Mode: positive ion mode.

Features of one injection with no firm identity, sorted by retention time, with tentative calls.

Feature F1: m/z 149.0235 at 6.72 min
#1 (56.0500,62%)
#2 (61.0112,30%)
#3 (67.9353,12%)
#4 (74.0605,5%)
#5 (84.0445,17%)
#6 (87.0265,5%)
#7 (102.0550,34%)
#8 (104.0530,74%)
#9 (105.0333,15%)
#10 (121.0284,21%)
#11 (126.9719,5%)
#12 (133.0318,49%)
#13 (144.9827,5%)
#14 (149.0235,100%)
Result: Ion formula probably C8H5O3+. Some main peaks are unassigned, so the spectrum may be mixed.

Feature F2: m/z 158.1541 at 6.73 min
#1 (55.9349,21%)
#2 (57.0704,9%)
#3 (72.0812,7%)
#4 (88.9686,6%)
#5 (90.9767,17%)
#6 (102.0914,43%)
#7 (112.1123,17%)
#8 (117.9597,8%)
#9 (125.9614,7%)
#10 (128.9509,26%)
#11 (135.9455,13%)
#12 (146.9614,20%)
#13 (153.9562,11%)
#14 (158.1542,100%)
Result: Likely formula C9H19NO ([M+H]+, ion C9H20NO+).

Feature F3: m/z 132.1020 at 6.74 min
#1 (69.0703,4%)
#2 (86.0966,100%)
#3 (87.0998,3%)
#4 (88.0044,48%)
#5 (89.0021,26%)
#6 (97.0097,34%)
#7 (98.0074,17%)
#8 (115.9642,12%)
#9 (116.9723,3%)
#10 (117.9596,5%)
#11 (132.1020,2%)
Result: Likely formula C6H13NO2 ([M+H]+, ion C6H14NO2+). Some main peaks are unassigned, so the spectrum may be mixed.

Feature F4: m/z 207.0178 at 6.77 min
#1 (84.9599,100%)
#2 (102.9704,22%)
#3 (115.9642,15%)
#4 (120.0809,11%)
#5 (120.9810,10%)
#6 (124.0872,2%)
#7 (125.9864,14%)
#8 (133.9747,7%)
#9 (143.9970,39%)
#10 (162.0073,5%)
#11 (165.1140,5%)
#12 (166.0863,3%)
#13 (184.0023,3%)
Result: Likely inorganic or metal-containing ion.

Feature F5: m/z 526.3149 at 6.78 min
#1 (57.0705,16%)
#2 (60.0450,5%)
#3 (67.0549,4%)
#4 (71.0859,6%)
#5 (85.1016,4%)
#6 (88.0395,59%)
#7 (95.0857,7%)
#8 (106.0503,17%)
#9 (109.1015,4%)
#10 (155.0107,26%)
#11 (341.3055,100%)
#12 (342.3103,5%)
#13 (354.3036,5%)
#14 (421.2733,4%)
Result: A weak lead: LPS 18:0, C24H48NO9P, [M+H]+.
Peak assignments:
  57.0705 C4H9+
  60.0450 C2H6NO+
  67.0549 C5H7+
  71.0859 C5H11+
  88.0395 C3H6NO2+
  95.0857 C7H11+
  106.0503 C3H8NO3+
  155.0107 C3H8O5P+
  341.3055 C21H41O3+
  421.2733 C21H42O6P+

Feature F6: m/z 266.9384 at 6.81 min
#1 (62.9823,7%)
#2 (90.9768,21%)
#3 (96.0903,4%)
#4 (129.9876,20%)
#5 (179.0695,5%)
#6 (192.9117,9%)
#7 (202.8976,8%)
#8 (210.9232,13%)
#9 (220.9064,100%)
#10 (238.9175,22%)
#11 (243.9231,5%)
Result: Likely inorganic or metal-containing ion.

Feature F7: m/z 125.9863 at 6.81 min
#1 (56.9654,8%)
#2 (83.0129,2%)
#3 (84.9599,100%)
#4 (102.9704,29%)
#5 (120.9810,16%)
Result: Reads as calcium adduct ion (CaC3H4NO2+).

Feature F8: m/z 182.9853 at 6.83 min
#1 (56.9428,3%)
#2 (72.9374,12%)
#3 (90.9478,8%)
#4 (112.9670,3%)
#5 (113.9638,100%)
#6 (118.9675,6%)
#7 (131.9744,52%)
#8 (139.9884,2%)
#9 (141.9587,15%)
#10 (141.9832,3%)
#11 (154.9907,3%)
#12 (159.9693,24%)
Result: Likely inorganic or metal-containing ion.

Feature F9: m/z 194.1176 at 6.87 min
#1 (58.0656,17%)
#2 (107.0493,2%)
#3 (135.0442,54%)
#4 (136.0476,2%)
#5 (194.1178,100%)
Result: [M]+ of C11H16NO2; best candidate, uncertain: (4-carboxyphenyl)methyl-trimethylazanium, C[N+](C)(C)Cc1ccc(C(=O)O)cc1.
Possible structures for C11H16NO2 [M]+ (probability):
  (4-carboxyphenyl)methyl-trimethylazanium, C[N+](C)(C)Cc1ccc(C(=O)O)cc1: 0.58
  (3-carboxyphenyl)methyl-trimethylazanium, C[N+](C)(C)Cc1cccc(C(=O)O)c1: 0.06
  other: 0.36
Peak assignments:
  58.0656 C3H8N+
  107.0493 C7H7O+
  135.0442 C8H7O2+
  194.1178 C11H16NO2+ precursor

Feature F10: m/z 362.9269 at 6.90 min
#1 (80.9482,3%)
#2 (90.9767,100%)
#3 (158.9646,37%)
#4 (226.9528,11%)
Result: Reads as salt cluster ion (C5H5O10Na6+).

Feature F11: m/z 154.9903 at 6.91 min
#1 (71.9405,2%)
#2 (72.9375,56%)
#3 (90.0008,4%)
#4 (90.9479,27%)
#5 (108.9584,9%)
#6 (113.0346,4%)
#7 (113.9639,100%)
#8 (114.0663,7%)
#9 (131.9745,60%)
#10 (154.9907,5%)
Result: Likely inorganic or metal-containing ion.

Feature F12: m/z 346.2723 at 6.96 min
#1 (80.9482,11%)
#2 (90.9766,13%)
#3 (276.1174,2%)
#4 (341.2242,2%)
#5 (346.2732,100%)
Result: The ion is C20H37NNaO2+. This ion alone may not settle the call.

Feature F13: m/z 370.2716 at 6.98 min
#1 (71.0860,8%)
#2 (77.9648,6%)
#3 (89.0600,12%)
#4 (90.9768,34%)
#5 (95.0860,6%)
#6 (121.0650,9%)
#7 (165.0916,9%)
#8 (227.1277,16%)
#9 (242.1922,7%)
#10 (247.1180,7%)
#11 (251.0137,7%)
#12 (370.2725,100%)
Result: The ion is C22H37NNaO2+. This ion alone may not settle the call.

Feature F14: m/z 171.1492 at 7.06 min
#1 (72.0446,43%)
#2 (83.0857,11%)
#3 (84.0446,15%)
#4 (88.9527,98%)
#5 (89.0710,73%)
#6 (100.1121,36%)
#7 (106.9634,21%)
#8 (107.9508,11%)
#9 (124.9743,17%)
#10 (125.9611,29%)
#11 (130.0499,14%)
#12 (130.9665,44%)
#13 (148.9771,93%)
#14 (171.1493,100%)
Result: Likely formula C9H18N2O ([M+H]+, ion C9H19N2O+). Some main peaks are unassigned, so the spectrum may be mixed.

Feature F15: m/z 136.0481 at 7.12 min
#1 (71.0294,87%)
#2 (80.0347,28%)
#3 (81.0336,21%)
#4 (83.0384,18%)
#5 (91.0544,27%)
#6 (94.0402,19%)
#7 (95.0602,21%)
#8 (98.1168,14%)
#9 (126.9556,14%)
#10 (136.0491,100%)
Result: Ion formula probably C4H7N3NaO+. This ion alone may not settle the call.

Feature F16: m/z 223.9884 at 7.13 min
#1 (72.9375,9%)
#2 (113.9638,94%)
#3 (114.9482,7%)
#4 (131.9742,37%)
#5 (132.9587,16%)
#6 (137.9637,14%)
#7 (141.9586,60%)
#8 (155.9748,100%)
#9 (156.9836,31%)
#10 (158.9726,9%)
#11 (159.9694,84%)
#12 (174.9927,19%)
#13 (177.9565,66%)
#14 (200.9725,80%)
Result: Likely inorganic or metal-containing ion.

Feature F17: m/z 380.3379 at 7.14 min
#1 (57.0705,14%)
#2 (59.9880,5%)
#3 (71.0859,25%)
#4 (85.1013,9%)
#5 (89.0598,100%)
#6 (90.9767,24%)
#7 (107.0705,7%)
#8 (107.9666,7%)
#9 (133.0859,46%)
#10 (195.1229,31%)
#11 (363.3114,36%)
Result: [M+NH4]+ of C20H42O5; a weak lead is 3,6,9,12-Tetraoxatetracosan-1-ol, CCCCCCCCCCCCOCCOCCOCCOCCO or something close to it. Class: Organooxygen compounds.
Possible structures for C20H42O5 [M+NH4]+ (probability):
  3,6,9,12-Tetraoxatetracosan-1-ol, CCCCCCCCCCCCOCCOCCOCCOCCO: 0.64
  2-[2-[2-[2-(5-methylundecoxy)ethoxy]ethoxy]ethoxy]ethanol, CCCCCCC(C)CCCCOCCOCCOCCOCCO: 0.05
  other: 0.31
Peak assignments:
  57.0705 C4H9+
  71.0859 C5H11+
  85.1013 C6H13+
  107.0705 C4H11O3+
  195.1229 C8H19O5+
  363.3114 C20H43O5+

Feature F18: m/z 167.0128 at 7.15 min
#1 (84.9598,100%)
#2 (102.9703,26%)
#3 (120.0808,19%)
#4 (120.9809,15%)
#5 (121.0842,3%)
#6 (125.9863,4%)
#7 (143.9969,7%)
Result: Reads as calcium adduct ion (CaC5H7N2O2+).

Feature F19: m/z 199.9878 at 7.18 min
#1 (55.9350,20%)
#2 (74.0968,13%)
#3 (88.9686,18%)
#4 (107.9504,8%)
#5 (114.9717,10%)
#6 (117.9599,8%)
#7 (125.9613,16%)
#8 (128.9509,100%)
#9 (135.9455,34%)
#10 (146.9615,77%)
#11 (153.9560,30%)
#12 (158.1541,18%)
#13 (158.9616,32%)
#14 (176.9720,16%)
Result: Likely inorganic or metal-containing ion.

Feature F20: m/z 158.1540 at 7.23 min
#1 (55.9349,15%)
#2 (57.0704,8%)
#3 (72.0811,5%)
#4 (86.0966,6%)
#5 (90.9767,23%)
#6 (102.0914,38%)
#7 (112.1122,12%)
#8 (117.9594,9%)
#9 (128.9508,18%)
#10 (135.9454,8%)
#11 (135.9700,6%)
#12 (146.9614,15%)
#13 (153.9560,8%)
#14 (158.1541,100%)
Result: Likely formula C9H19NO ([M+H]+, ion C9H20NO+).

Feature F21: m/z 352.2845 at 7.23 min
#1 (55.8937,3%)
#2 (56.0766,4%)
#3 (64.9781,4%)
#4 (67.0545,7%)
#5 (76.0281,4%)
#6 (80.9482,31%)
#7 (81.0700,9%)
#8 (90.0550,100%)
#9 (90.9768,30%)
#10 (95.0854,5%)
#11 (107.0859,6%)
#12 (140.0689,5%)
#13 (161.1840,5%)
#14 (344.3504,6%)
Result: A weak lead: FA 18:2 amide of alanine, C21H37NO3, [M+H]+.
Peak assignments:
  67.0545 C5H7+
  81.0700 C6H9+
  90.0550 C3H8NO2+
  95.0854 C7H11+
  107.0859 C8H11+

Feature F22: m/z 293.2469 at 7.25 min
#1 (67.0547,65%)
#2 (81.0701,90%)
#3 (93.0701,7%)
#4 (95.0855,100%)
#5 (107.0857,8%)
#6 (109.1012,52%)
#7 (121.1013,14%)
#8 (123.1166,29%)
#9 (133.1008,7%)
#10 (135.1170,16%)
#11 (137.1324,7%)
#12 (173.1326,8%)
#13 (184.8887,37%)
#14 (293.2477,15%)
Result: A weak lead: FA 18:3 methyl ester, C19H32O2, [M+H]+.
Peak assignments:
  67.0547 C5H7+
  81.0701 C6H9+
  93.0701 C7H9+
  95.0855 C7H11+
  107.0857 C8H11+
  109.1012 C8H13+
  121.1013 C9H13+
  123.1166 C9H15+
  133.1008 C10H13+
  135.1170 C10H15+
  137.1324 C10H17+
  293.2477 C19H33O2+ precursor

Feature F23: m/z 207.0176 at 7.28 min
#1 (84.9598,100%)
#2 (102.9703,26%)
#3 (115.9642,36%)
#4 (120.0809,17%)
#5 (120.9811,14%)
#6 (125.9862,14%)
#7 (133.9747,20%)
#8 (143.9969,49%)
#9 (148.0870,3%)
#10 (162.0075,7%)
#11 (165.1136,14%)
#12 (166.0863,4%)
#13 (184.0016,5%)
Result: Likely inorganic or metal-containing ion.

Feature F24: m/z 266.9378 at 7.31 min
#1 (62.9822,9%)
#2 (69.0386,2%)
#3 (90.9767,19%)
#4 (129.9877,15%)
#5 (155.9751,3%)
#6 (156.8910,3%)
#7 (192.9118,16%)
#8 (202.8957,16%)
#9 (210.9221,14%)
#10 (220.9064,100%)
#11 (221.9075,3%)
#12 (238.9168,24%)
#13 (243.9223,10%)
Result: Likely inorganic or metal-containing ion.

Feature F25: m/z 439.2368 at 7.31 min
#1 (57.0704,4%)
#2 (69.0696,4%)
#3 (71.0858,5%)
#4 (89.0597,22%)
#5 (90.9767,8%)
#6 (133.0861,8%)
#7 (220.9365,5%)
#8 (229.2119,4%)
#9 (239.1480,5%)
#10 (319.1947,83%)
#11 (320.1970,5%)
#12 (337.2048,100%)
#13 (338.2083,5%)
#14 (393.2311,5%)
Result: Small ions: 133.0861 C6H13O3+, 89.0597 C4H9O2+.

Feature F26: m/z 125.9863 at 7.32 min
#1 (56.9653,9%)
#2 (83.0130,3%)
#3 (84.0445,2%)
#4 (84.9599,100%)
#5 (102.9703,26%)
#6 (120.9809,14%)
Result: Reads as calcium adduct ion (CaC3H4NO2+).

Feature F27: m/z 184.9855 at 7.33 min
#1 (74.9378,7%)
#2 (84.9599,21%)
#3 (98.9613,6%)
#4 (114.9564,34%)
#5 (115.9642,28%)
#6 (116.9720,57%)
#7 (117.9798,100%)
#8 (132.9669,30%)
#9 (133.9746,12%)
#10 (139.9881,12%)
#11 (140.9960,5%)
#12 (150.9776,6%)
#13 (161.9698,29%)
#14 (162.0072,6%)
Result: Likely inorganic or metal-containing ion.

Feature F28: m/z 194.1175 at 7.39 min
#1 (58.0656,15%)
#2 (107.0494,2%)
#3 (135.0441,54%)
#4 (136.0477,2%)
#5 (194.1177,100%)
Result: [M]+ of C11H16NO2; best candidate, uncertain: (4-carboxyphenyl)methyl-trimethylazanium, C[N+](C)(C)Cc1ccc(C(=O)O)cc1.
Possible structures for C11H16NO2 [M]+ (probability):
  (4-carboxyphenyl)methyl-trimethylazanium, C[N+](C)(C)Cc1ccc(C(=O)O)cc1: 0.58
  (3-carboxyphenyl)methyl-trimethylazanium, C[N+](C)(C)Cc1cccc(C(=O)O)c1: 0.06
  other: 0.36
Peak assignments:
  58.0656 C3H8N+
  107.0494 C7H7O+
  135.0441 C8H7O2+
  194.1177 C11H16NO2+ precursor

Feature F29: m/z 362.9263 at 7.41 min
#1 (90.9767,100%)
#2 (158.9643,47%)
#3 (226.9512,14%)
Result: Reads as salt cluster ion (C5H5O10Na6+).
